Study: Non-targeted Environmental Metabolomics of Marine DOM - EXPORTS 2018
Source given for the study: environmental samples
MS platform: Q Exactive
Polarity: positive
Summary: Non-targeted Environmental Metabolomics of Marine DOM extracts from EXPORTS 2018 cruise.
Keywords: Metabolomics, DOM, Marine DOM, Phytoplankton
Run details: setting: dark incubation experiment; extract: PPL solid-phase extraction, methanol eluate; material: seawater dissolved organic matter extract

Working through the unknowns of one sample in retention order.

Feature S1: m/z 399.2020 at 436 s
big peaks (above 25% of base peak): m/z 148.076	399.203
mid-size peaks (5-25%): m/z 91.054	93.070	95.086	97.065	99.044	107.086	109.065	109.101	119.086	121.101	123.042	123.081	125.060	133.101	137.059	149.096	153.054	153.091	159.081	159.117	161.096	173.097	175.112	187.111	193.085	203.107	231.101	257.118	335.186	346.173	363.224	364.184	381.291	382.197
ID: Tentative composition C20H31O8+. This ion alone may not settle the call.
Peak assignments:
  91.054: C7H7+
  93.070: C7H9+
  95.086: C7H11+
  97.065: C6H9O+
  99.044: C5H7O2+
  107.086: C8H11+
  109.065: C7H9O+
  109.101: C8H13+
  119.086: C9H11+
  121.101: C9H13+
  125.060: C7H9O2+
  133.101: C10H13+
  149.096: C10H13O+
  153.091: C9H13O2+
  159.081: C11H11O+
  159.117: C12H15+
  161.096: C11H13O+
  173.097: C12H13O+
  175.112: C12H15O+
  187.111: C13H15O+
  203.107: C13H15O2+
  335.186: C19H27O5+ (CH2O2 + H2O lost)
  399.203: precursor

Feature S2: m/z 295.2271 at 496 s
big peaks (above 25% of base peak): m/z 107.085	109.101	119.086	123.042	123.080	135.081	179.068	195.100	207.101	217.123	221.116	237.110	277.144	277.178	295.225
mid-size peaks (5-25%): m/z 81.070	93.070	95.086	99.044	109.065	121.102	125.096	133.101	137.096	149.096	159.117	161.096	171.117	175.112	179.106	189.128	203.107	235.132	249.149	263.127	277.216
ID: Tentative composition C18H31O3+.

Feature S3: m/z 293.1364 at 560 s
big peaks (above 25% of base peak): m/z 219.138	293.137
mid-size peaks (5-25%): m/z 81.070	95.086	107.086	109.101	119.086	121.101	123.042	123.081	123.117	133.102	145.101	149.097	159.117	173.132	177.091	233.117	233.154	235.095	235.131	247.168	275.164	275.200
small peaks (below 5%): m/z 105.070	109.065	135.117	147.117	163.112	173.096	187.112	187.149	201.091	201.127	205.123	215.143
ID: Tentative composition C14H22NaO5+.
Peak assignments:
  81.070: C6H9+
  95.086: C7H11+
  105.070: C8H9+
  107.086: C8H11+
  109.065: C7H9O+
  109.101: C8H13+
  119.086: C9H11+
  121.101: C9H13+
  123.042: C5H8NaO2+
  123.117: C9H15+
  133.102: C10H13+
  135.117: C10H15+
  145.101: C11H13+
  147.117: C11H15+
  149.097: C10H13O+
  159.117: C12H15+
  163.112: C11H15O+
  173.096: C12H13O+
  173.132: C13H17+
  177.091: C11H13O2+
  187.112: C13H15O+
  201.091: C13H13O2+ (CH9NaO3 lost)
  201.127: C14H17O+ (H5NaO4 lost)
  205.123: C13H17O2+ (CH5NaO3 lost)
  219.138: C14H19O2+ (H3NaO3 lost)
  233.117: C14H17O3+ (H5NaO2 lost)
  235.095: C11H16NaO4+ (C3H6O lost)
  235.131: C12H20NaO3+ (C2H2O2 lost)
  293.137: precursor

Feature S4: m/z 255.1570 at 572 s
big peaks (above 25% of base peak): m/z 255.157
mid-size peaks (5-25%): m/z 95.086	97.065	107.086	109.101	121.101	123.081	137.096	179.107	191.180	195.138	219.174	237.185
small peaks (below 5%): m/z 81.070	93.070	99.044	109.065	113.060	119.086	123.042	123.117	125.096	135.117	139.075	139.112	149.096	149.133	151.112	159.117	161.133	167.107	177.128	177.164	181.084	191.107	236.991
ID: Not annotated.

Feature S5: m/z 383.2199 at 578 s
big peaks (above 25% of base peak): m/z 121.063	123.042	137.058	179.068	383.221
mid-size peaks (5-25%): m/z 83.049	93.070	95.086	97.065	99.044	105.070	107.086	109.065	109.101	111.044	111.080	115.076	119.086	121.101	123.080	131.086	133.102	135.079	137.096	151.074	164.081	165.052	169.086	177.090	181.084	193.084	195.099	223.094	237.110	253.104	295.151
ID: Tentative composition C19H36KO5+. This ion alone may not settle the call.

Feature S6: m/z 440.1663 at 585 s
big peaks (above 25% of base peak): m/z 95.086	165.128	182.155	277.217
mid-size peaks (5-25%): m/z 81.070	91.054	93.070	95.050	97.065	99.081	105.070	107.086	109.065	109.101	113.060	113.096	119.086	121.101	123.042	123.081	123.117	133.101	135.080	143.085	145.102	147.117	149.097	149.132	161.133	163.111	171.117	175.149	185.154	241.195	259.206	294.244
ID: Tentative composition C22H31ClNO4S+.
Peak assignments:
  81.070: C6H9+
  91.054: C7H7+
  93.070: C7H9+
  95.050: C6H7O+
  95.086: C7H11+
  97.065: C6H9O+
  99.081: C6H11O+
  105.070: C8H9+
  107.086: C8H11+
  109.065: C7H9O+
  109.101: C8H13+
  113.060: C6H9O2+
  113.096: C7H13O+
  119.086: C9H11+
  121.101: C9H13+
  123.117: C9H15+
  133.101: C10H13+
  135.080: C9H11O+
  143.085: C11H11+
  145.102: C11H13+
  147.117: C11H15+
  149.097: C10H13O+
  149.132: C11H17+
  161.133: C12H17+
  163.111: C11H15O+
  165.128: C11H17O+
  171.117: C13H15+
  175.149: C13H19+
  182.155: C11H20NO+
  185.154: C11H21O2+
  241.195: C18H25+
  259.206: C18H27O+
  277.217: C18H29O2+
Structure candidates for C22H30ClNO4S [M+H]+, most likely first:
  Cc1cc(Cl)ccc1S(=O)(=O)NCC1C2CCC(CC2)C1C=CCCCC(=O)O (11%)
  something else (89%)

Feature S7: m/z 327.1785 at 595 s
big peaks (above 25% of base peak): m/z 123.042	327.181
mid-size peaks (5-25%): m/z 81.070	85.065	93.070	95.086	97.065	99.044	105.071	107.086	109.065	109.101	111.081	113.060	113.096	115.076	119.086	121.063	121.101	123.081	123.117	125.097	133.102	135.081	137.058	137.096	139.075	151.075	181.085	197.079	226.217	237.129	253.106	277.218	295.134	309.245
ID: Small ions: 137.096 C9H13O+, 135.081 C9H11O+, 123.117 C9H15+, 121.101 C9H13+, 115.076 C6H11O2+, 113.096 C7H13O+, 113.060 C6H9O2+, 111.081 C7H11O+, 109.101 C8H13+, 109.065 C7H9O+, 107.086 C8H11+, 99.044 C5H7O2+, 97.065 C6H9O+, 95.086 C7H11+, 93.070 C7H9+, 85.065 C5H9O+, 81.070 C6H9+.

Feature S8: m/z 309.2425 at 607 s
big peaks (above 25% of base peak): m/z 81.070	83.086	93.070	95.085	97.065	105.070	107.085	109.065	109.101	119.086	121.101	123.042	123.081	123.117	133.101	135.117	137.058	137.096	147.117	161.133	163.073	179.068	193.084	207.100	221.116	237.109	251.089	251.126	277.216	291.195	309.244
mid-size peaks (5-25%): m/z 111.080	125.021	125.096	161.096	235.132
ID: Composition C19H33O3+; not identified further.
Peak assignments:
  81.070: C6H9+
  83.086: C6H11+
  93.070: C7H9+
  95.085: C7H11+
  97.065: C6H9O+
  105.070: C8H9+
  107.085: C8H11+
  109.065: C7H9O+
  109.101: C8H13+
  111.080: C7H11O+
  119.086: C9H11+
  121.101: C9H13+
  123.117: C9H15+
  125.096: C8H13O+
  133.101: C10H13+
  135.117: C10H15+
  137.096: C9H13O+
  147.117: C11H15+
  161.096: C11H13O+
  161.133: C12H17+
  277.216: C18H29O2+ (CH4O lost)
  309.244: precursor

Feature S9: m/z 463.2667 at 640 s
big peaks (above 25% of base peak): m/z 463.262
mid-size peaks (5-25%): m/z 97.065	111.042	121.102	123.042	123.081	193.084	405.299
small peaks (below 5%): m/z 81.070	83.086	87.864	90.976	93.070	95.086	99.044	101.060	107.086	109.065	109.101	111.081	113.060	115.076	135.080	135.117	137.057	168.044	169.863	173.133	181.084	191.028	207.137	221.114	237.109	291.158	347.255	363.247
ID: Small ions: 173.133 C13H17+, 135.117 C10H15+, 135.080 C9H11O+, 121.102 C9H13+, 115.076 C6H11O2+, 113.060 C6H9O2+, 111.081 C7H11O+, 109.101 C8H13+, 109.065 C7H9O+, 107.086 C8H11+, 101.060 C5H9O2+, 99.044 C5H7O2+, 97.065 C6H9O+, 95.086 C7H11+, 93.070 C7H9+, 83.086 C6H11+, 81.070 C6H9+.
